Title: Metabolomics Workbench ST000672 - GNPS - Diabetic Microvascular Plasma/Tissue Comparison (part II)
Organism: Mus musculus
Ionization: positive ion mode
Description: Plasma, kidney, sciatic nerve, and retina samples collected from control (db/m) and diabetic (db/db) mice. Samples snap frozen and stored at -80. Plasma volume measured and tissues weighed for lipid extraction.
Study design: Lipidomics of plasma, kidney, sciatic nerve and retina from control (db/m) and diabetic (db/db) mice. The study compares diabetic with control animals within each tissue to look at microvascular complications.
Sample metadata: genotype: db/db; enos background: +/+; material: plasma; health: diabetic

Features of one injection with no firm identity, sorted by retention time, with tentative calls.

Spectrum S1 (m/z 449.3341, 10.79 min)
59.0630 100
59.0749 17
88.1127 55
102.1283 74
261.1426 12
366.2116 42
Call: Fragments with one fitting formula: 102.1283 C6H16N+, 88.1127 C5H14N+.

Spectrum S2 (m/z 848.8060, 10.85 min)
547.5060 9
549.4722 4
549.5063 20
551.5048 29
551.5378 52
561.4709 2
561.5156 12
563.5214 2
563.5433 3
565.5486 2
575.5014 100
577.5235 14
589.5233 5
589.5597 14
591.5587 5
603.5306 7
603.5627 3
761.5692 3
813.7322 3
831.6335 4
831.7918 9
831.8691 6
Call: Ion formula probably C54H106NO5+. A better scan would help confirm this. Estimated probability 0.78.
Annotated peaks: m/z 589.5597 C39H73O3+ | m/z 577.5235 C37H69O4+ | m/z 561.5156 C36H67NO3+• | m/z 551.5378 C36H71O3+ | m/z 551.5048 C35H67O4+

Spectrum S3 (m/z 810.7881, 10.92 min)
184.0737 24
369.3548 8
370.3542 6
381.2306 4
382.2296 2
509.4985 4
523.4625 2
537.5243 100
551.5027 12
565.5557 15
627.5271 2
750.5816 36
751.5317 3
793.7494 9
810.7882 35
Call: C51H104NO5+; most likely C51H100O5 as [M+NH4]+. No structure assigned. Likely class: Glycerolipids. A better scan would help confirm this. Estimated probability 0.88.
Annotated peaks: m/z 810.7882 precursor | m/z 565.5557 C37H73O3+ | m/z 537.5243 C35H69O3+

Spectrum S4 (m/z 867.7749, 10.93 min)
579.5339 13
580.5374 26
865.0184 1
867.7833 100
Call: The ion is C55H104NaO5+. Another ion of the same compound would help confirm this.

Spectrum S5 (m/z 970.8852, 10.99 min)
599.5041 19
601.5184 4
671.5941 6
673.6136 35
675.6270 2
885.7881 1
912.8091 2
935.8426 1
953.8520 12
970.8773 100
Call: Ion formula probably C62H116NO6+.
Annotated peaks: m/z 970.8773 precursor | m/z 953.8520 C62H113O6+ | m/z 912.8091 C58H106NO6+ | m/z 885.7881 C57H105O6+ | m/z 675.6270 C44H83O4+ | m/z 673.6136 C44H81O4+ | m/z 601.5184 C39H69O4+ | m/z 599.5041 C39H67O4+

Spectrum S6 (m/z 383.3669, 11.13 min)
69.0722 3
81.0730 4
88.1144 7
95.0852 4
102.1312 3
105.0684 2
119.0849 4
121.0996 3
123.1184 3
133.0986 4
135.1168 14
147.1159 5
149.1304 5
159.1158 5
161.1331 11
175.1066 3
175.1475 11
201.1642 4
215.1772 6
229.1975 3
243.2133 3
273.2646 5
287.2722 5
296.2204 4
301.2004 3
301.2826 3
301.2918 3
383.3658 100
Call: Fragments with one fitting formula: 161.1331 C12H17+, 135.1168 C10H15+, 95.0852 C7H11+.

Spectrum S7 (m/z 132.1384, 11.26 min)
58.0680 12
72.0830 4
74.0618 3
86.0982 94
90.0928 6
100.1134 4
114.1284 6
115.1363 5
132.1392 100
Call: The ion is C7H18NO+. A better scan would help confirm this. Much of the strong signal is not assigned to this ion.

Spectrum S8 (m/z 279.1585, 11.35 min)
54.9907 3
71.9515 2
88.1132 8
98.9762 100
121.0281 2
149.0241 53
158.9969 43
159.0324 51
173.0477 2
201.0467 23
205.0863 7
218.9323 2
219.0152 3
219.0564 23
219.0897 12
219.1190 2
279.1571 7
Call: Probably not a sample metabolite as such: calcium adduct ion, CaC10H27N2O4+. Estimated probability 0.73.

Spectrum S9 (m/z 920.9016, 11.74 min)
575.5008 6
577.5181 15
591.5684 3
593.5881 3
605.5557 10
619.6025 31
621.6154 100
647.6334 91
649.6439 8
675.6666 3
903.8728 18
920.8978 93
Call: The ion is C59H118NO5+. Likely class: Glycerolipids. A better scan would help confirm this. Estimated probability 0.94.
Annotated peaks: m/z 920.8978 precursor | m/z 903.8728 C59H115O5+ | m/z 647.6334 C43H83O3+ | m/z 619.6025 C41H79O3+

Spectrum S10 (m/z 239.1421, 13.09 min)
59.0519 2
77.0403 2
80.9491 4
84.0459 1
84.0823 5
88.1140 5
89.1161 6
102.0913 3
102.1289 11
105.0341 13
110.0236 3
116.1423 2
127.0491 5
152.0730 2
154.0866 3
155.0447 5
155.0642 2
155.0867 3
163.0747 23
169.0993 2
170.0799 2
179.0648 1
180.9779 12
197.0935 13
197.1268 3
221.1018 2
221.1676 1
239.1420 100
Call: Fragments with one fitting formula: 102.1289 C6H16N+.

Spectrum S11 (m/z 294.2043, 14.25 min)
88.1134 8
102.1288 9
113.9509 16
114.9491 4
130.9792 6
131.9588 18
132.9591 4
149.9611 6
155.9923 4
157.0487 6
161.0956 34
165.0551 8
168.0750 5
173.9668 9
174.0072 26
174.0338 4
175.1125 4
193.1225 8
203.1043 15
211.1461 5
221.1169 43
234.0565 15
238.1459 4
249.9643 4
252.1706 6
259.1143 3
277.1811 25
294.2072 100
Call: Ion formula probably C17H28NO3+.

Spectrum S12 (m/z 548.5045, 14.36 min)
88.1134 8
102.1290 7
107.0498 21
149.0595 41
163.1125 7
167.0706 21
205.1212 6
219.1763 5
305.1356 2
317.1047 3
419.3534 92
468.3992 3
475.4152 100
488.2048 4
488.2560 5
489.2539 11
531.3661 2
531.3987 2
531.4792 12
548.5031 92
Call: [M+NH4]+ of C35H62O3; probably Irganox 1076, CCCCCCCCCCCCCCCCCCOC(=O)CCc1cc(C(C)(C)C)c(O)c(C(C)(C)C)c1 or a near isomer. Likely class: Fatty Acyls. Estimated probability 0.86.
Ranked candidates for C35H62O3 [M+NH4]+: Irganox 1076, CCCCCCCCCCCCCCCCCCOC(=O)CCc1cc(C(C)(C)C)c(O)c(C(C)(C)C)c1, p=0.38 | octadecyl 3-(2,3-ditert-butyl-4-hydroxyphenyl)propanoate, CCCCCCCCCCCCCCCCCCOC(=O)CCc1ccc(O)c(C(C)(C)C)c1C(C)(C)C, p=0.03 | something else, p=0.59
Annotated peaks: m/z 548.5031 precursor | m/z 531.4792 C35H63O3+ | m/z 475.4152 C31H55O3+ | m/z 419.3534 C27H47O3+ | m/z 167.0706 C9H11O3+ | m/z 163.1125 C11H15O+ | m/z 149.0595 C9H9O2+ | m/z 107.0498 C7H7O+

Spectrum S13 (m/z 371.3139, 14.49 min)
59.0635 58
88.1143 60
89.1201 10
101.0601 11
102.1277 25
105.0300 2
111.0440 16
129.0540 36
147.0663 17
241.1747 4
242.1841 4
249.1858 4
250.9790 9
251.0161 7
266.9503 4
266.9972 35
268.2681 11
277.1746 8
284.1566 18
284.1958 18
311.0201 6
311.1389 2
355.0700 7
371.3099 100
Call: Fragments with one fitting formula: 102.1277 C6H16N+, 101.0601 C5H9O2+.

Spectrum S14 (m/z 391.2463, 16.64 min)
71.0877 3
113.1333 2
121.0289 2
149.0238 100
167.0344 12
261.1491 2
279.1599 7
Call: Candidate ion formulas, none certain: C23H35O5+ (87% of fragment height).

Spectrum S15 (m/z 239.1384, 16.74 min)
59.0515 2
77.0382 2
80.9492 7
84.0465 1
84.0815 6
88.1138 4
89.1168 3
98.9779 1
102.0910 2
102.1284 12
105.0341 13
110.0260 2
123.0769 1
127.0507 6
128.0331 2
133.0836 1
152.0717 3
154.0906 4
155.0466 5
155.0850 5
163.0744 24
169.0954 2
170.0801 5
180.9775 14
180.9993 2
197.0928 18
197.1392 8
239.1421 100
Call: Precursor loses C3H6 to 197.0928. Fragments with one fitting formula: 152.0717 C8H10NO2+, 102.1284 C6H16N+, 84.0815 C5H10N+, 77.0382 C6H5+.
